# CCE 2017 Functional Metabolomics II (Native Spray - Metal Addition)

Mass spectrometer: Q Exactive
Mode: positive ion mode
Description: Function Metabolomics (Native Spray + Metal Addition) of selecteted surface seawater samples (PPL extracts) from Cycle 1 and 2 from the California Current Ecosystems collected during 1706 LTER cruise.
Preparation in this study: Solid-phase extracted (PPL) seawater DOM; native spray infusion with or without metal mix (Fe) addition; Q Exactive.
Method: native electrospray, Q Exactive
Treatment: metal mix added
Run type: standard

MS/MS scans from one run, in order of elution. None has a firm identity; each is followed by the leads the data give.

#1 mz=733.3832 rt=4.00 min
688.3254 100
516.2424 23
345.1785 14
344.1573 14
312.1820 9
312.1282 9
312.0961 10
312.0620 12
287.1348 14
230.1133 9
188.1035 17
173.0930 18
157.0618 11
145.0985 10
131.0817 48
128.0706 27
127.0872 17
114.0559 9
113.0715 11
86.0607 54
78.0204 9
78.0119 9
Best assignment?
Likely formula C29H52N10O12 ([M+H]+, ion C29H53N10O12+).
Assigned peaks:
- 86.0607 C4H8NO+
- 113.0715 C5H9N2O+
- 114.0559 C5H8NO2+
- 127.0872 C6H11N2O+
- 128.0706 C6H10NO2+
- 131.0817 C5H11N2O2+
- 145.0985 C6H13N2O2+
- 157.0618 C6H9N2O3+
- 173.0930 C7H13N2O3+
- 188.1035 C7H14N3O3+
- 230.1133 C9H16N3O4+
- 312.0620 C15H10N3O5+
- 516.2424 C20H34N7O9+
- 688.3254 C27H46N9O12+ (loss of C2H7N)

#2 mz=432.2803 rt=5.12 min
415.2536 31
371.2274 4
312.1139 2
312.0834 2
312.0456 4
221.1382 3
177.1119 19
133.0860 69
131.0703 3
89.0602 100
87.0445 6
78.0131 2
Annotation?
Likely Nonaethylene glycol, OCCOCCOCCOCCOCCOCCOCCOCCOCCO (C18H38O10, [M+NH4]+). Class: Organooxygen compounds.
Assigned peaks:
- 87.0445 C4H7O2+
- 89.0602 C4H9O2+ (piece *CCOCCO)
- 133.0860 C6H13O3+ (piece *CCOCCOCCO)
- 177.1119 C8H17O4+ (piece *CCOCCOCCOCCO)
- 415.2536 C18H39O10+ (loss of NH3)
Structure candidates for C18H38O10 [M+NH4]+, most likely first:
- 0.88 Nonaethylene glycol, OCCOCCOCCOCCOCCOCCOCCOCCOCCO
- 0.12 other

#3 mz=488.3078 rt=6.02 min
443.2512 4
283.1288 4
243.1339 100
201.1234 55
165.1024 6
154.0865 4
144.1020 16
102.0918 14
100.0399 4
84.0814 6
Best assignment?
Likely formula C22H41N5O7 ([M+H]+, ion C22H42N5O7+). Class: Fatty Acyls.
Assigned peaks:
- 84.0814 C5H10N+
- 102.0918 C5H12NO+
- 144.1020 C7H14NO2+
- 165.1024 C9H13N2O+
- 201.1234 C9H17N2O3+
- 243.1339 C11H19N2O4+
- 443.2512 C20H35N4O7+ (loss of C2H7N)
Structure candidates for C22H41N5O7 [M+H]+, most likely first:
- 0.06 CC(=O)N(O)CCCCCNC(=O)CCC(=O)N(O)CCCCCNC(=O)CCC(=O)N(C)C (in silico)
- 0.05 CCNC(=O)CCC(=O)NCCCCCN(O)C(=O)CCC(=O)NCCCCCN(O)C(C)=O (in silico)
- 0.89 other

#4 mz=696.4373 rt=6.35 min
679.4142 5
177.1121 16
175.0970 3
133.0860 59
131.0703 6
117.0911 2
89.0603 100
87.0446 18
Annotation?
Likely HO-PEG15-OH, OCCOCCOCCOCCOCCOCCOCCOCCOCCOCCOCCOCCOCCOCCOCCO (C30H62O16, [M+NH4]+). Class: Organooxygen compounds.
Assigned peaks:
- 87.0446 C4H7O2+
- 89.0603 C4H9O2+ (piece *CCOCCO)
- 131.0703 C6H11O3+
- 133.0860 C6H13O3+ (piece *CCOCCOCCO)
- 177.1121 C8H17O4+ (piece *CCOCCOCCOCCO)
- 679.4142 C30H63O16+ (loss of NH3)
Structure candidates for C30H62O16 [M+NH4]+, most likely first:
- 0.89 HO-PEG15-OH, OCCOCCOCCOCCOCCOCCOCCOCCOCCOCCOCCOCCOCCOCCOCCO
- 0.11 other

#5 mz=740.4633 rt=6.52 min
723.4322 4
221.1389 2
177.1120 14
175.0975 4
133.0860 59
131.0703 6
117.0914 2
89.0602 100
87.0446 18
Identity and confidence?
Likely HO-PEG16-OH, OCCOCCOCCOCCOCCOCCOCCOCCOCCOCCOCCOCCOCCOCCOCCOCCO (C32H66O17, [M+NH4]+). Class: Organooxygen compounds.
Assigned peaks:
- 87.0446 C4H7O2+
- 89.0602 C4H9O2+ (piece *CCOCCO)
- 131.0703 C6H11O3+
- 133.0860 C6H13O3+ (piece *CCOCCOCCO)
- 177.1120 C8H17O4+ (piece *CCOCCOCCOCCO)
Structure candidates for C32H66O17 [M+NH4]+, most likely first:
- 0.83 HO-PEG16-OH, OCCOCCOCCOCCOCCOCCOCCOCCOCCOCCOCCOCCOCCOCCOCCOCCO
- 0.17 other

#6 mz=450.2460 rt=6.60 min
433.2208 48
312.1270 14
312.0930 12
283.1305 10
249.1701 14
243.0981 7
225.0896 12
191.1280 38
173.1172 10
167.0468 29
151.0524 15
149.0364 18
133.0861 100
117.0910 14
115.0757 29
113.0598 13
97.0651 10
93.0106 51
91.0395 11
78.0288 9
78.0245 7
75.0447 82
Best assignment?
Mass differences fit NH3 to 433.2208. Low-mass fragments fit 115.0757 C6H11O2+, 97.0651 C6H9O+, 91.0395 C3H7O3+, 75.0447 C3H7O2+. No formula scored well. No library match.

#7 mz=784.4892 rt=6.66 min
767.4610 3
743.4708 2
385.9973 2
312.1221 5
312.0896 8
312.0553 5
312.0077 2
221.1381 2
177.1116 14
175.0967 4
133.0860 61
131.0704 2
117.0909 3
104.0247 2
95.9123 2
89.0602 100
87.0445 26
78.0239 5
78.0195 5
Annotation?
Likely HO-PEG17-OH, OCCOCCOCCOCCOCCOCCOCCOCCOCCOCCOCCOCCOCCOCCOCCOCCOCCO (C34H70O18, [M+NH4]+). Class: Organooxygen compounds.
Assigned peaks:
- 87.0445 C4H7O2+
- 89.0602 C4H9O2+ (piece *CCOCCO)
- 133.0860 C6H13O3+ (piece *CCOCCOCCO)
- 175.0967 C8H15O4+
- 177.1116 C8H17O4+ (piece *CCOCCOCCOCCO)
Structure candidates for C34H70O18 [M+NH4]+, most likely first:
- 0.86 HO-PEG17-OH, OCCOCCOCCOCCOCCOCCOCCOCCOCCOCCOCCOCCOCCOCCOCCOCCOCCO
- 0.14 other

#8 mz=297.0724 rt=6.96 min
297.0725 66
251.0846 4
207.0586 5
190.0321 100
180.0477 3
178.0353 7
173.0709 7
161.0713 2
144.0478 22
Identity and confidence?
Likely OCC1CSC(C2CSC(c3ccccc3O)=N2)N1 (C13H16N2O2S2, [M+H]+). Class: Phenols.
Assigned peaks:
- 144.0478 C6H10NOS+
- 173.0709 C10H9N2O+
- 178.0353 C6H12NOS2+
- 190.0321 C10H8NOS+
- 207.0586 C10H11N2OS+ (loss of C3H6OS)
- 297.0725 precursor
Structure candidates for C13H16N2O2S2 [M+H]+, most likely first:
- 0.78 OCC1CSC(C2CSC(c3ccccc3O)=N2)N1
- 0.22 other

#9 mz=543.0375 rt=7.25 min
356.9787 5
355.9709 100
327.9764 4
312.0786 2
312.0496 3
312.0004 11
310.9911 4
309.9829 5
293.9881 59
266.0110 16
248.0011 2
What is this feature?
Reads as inorganic or metal-containing ion.

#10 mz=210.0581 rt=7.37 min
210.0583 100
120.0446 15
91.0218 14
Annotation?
[M+H]+ of C10H11NO2S; best candidate, uncertain: Aerugine, OCC1CSC(c2ccccc2O)=N1. Class: Phenols.
Assigned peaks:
- 91.0218 C3H7OS+
- 120.0446 C7H6NO+ (loss of C3H6OS)
- 210.0583 precursor
Structure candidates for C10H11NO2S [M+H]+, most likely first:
- 0.61 Aerugine, OCC1CSC(c2ccccc2O)=N1
- 0.39 other

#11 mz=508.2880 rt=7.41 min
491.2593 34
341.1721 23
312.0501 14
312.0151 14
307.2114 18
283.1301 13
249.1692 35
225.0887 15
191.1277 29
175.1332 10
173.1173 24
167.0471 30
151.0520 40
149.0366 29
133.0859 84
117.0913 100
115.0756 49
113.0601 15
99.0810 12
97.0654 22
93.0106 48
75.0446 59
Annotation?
Low-mass fragments fit 117.0913 C6H13O2+, 115.0756 C6H11O2+, 113.0601 C6H9O2+, 99.0810 C6H11O+, 97.0654 C6H9O+, 75.0446 C3H7O2+. No formula scored well. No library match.

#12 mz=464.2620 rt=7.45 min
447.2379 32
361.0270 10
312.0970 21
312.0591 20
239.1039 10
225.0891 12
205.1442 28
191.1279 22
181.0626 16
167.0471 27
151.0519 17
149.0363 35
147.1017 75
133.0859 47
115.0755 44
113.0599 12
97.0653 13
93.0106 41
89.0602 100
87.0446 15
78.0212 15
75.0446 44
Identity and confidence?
Mass differences fit NH3 to 447.2379. Low-mass fragments fit 97.0653 C6H9O+, 89.0602 C4H9O2+, 87.0446 C4H7O2+, 75.0446 C3H7O2+. Possible markers: 89.0602 (polyethylene glycol unit). Candidate ion formulas, none certain: C23H39NNaO7+, score 0.28. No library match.

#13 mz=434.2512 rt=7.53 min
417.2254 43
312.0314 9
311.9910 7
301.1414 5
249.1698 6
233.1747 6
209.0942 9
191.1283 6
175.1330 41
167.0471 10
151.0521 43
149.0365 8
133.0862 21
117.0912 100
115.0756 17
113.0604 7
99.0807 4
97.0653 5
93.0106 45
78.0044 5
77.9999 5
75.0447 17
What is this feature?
Mass differences fit NH3 to 417.2254. Low-mass fragments fit 115.0756 C6H11O2+, 113.0604 C6H9O2+, 75.0447 C3H7O2+. No formula scored well. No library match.

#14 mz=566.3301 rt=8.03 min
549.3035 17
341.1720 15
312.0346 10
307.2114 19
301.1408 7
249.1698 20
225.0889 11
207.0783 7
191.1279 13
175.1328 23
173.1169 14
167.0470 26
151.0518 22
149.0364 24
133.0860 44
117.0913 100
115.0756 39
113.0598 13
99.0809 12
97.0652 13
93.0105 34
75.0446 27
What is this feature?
Mass differences fit NH3 to 549.3035. Low-mass fragments fit 117.0913 C6H13O2+, 115.0756 C6H11O2+, 99.0809 C6H11O+, 97.0652 C6H9O+, 75.0446 C3H7O2+. No formula scored well. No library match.

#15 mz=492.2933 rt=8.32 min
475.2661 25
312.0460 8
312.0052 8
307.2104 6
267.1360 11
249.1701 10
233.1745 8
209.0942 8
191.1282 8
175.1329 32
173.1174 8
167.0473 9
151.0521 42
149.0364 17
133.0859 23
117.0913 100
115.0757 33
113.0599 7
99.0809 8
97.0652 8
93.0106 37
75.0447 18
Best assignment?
Low-mass fragments fit 117.0913 C6H13O2+, 115.0757 C6H11O2+, 99.0809 C6H11O+, 97.0652 C6H9O+, 75.0447 C3H7O2+. No formula scored well. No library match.

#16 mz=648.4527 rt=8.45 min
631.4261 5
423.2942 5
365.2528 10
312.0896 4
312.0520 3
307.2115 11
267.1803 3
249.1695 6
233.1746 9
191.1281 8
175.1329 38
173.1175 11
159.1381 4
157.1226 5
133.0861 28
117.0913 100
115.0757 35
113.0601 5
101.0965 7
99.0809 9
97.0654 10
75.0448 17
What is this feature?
Likely formula C30H62O13 ([M+NH4]+, ion C30H66NO13+). Class: Glycerolipids.
Assigned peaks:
- 75.0448 C3H7O2+
- 97.0654 C6H9O+
- 99.0809 C6H11O+
- 101.0965 C6H13O+
- 113.0601 C6H9O2+
- 115.0757 C6H11O2+
- 117.0913 C6H13O2+
- 133.0861 C6H13O3+
- 157.1226 C9H17O2+
- 159.1381 C9H19O2+
- 173.1175 C9H17O3+
- 175.1329 C9H19O3+
- 191.1281 C9H19O4+
- 233.1746 C12H25O4+
- 249.1695 C12H25O5+
- 307.2115 C15H31O6+
- 631.4261 C30H63O13+ (loss of NH3)

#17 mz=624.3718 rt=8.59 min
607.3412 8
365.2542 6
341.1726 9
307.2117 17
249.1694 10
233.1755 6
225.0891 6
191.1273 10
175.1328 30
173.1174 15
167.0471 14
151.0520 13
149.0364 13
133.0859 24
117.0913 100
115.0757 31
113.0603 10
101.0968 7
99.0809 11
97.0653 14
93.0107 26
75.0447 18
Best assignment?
Low-mass fragments fit 117.0913 C6H13O2+, 115.0757 C6H11O2+, 113.0603 C6H9O2+, 101.0968 C6H13O+, 99.0809 C6H11O+, 97.0653 C6H9O+, 75.0447 C3H7O2+. No formula scored well. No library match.

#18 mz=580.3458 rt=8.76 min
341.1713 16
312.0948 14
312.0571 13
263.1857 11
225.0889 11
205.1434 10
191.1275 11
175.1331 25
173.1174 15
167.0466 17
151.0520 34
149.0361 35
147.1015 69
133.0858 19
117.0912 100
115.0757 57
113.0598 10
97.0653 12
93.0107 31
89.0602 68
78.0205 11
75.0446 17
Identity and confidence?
Low-mass fragments fit 117.0912 C6H13O2+, 115.0757 C6H11O2+, 97.0653 C6H9O+, 89.0602 C4H9O2+, 75.0446 C3H7O2+. Possible markers: 89.0602 (polyethylene glycol unit). No formula scored well. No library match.

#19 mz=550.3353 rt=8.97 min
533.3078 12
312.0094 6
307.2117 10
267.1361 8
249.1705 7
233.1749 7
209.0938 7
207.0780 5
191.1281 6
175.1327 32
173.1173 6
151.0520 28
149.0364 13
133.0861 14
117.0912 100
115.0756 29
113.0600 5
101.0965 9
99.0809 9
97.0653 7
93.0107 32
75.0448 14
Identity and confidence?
Low-mass fragments fit 115.0756 C6H11O2+, 113.0600 C6H9O2+, 101.0965 C6H13O+, 99.0809 C6H11O+, 97.0653 C6H9O+, 75.0448 C3H7O2+. No formula scored well. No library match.

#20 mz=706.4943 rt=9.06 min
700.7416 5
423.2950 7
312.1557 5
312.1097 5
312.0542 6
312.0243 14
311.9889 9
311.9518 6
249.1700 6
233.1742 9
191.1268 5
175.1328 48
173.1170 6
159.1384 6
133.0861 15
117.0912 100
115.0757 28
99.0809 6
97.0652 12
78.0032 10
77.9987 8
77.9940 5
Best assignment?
Tentative composition C33H72NO14+.
Assigned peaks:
- 97.0652 C6H9O+
- 99.0809 C6H11O+
- 115.0757 C6H11O2+
- 117.0912 C6H13O2+
- 133.0861 C6H13O3+
- 159.1384 C9H19O2+
- 173.1170 C9H17O3+
- 175.1328 C9H19O3+
- 233.1742 C12H25O4+
- 249.1700 C12H25O5+
- 312.1097 C14H18NO7+

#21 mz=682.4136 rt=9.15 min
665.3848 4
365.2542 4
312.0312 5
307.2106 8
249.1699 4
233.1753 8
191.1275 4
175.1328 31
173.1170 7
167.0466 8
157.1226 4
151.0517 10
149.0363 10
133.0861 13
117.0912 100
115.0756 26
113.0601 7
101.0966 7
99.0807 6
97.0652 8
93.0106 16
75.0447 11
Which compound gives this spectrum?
Low-mass fragments fit 115.0756 C6H11O2+, 113.0601 C6H9O2+, 101.0966 C6H13O+, 99.0807 C6H11O+, 97.0652 C6H9O+, 75.0447 C3H7O2+. No formula scored well. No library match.

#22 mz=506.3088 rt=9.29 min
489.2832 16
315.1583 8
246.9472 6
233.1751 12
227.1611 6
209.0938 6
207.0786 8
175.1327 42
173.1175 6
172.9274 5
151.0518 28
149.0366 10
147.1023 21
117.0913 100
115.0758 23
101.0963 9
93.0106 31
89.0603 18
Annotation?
Mass differences fit NH3 to 489.2832. Low-mass fragments fit 147.1023 C7H15O3+, 117.0913 C6H13O2+, 115.0758 C6H11O2+, 89.0603 C4H9O2+. Possible markers: 89.0603 (polyethylene glycol unit). Candidate ion formulas, none certain: C21H49NO10P+, score 0.44. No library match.
